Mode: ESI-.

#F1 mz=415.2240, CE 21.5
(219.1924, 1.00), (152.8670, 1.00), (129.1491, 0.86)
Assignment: Ion formula probably C23H31N2O5-. Retention 12.3 min.

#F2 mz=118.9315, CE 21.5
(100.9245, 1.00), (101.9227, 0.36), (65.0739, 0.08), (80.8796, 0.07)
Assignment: Likely inorganic or metal-containing ion. A better scan would help confirm this. Confidence 0.78. The spectrum may be mixed. Retention 12.4 min.

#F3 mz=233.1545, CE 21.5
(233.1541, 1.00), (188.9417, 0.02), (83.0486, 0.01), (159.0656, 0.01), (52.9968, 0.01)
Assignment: Ion formula probably C15H21O2-. A better scan would help confirm this. Retention 12.3 min.

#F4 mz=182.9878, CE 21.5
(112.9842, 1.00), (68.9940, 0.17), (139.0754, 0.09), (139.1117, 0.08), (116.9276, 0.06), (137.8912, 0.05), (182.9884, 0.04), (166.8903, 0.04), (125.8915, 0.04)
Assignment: Likely inorganic or metal-containing ion. Confidence 0.80. Retention 12.4 min.

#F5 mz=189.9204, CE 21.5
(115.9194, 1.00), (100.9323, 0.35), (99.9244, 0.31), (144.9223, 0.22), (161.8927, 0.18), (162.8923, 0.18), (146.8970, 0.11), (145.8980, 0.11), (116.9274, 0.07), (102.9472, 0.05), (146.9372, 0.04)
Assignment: Likely inorganic or metal-containing ion. Confidence 0.80. Retention 12.3 min.

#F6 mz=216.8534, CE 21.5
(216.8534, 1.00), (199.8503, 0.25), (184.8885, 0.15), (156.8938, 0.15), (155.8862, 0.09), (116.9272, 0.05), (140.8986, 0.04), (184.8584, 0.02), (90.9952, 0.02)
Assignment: Likely inorganic or metal-containing ion. Confidence 0.80. Retention 12.4 min.

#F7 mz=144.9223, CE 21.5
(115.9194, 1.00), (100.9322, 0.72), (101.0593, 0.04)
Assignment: Likely inorganic or metal-containing ion. Confidence 0.80. Retention 12.4 min.

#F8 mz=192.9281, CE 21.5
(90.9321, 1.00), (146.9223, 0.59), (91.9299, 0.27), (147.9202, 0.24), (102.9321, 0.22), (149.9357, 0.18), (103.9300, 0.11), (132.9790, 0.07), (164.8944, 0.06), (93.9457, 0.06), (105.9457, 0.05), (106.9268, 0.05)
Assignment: Likely inorganic or metal-containing ion. Confidence 0.80. Retention 12.4 min.

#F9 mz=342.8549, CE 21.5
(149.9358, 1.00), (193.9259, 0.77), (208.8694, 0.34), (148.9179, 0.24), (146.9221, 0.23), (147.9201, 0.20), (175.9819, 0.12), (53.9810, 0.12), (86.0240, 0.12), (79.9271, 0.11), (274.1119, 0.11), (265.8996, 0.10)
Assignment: Likely inorganic or metal-containing ion. Confidence 0.80. Retention 12.3 min.

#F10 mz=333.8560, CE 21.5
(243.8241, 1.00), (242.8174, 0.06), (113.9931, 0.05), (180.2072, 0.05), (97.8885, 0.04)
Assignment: Likely inorganic or metal-containing ion. Confidence 0.65. Retention 12.3 min.

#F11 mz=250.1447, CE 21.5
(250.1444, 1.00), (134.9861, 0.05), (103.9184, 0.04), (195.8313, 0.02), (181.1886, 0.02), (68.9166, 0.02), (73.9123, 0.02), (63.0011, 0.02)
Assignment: Likely inorganic or metal-containing ion. A better scan would help confirm this. Confidence 0.78. Retention 12.3 min.

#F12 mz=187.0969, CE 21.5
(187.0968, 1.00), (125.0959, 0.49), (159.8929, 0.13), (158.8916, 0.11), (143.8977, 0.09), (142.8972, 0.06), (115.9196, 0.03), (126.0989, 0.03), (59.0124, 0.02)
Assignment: Likely inorganic or metal-containing ion. A better scan would help confirm this. Confidence 0.78. Retention 12.3 min.

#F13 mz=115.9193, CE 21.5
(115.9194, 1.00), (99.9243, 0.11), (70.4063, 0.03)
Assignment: Likely inorganic or metal-containing ion. A better scan would help confirm this. Confidence 0.78. Retention 12.4 min.

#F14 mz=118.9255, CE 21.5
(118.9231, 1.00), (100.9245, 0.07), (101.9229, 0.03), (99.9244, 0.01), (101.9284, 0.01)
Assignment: Likely inorganic or metal-containing ion. Confidence 0.80. Retention 12.3 min.

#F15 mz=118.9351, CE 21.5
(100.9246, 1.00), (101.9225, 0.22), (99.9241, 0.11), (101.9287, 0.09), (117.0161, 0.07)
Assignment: Likely inorganic or metal-containing ion. A better scan would help confirm this. Confidence 0.78. The spectrum may be mixed. Retention 12.4 min.

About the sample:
Sample origin: Solanum lycopersicum
Acquired on: Thermo Q Exactive Plus Orbitrap
Preparation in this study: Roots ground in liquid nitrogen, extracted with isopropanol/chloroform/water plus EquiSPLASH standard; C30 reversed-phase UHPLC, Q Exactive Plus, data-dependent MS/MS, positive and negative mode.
Treatment: hypoxia (48 h waterlogging)
Material: roots
Extract: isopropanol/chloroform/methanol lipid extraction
Method: C30 reversed phase, negative mode
Strain: Moneymaker
Data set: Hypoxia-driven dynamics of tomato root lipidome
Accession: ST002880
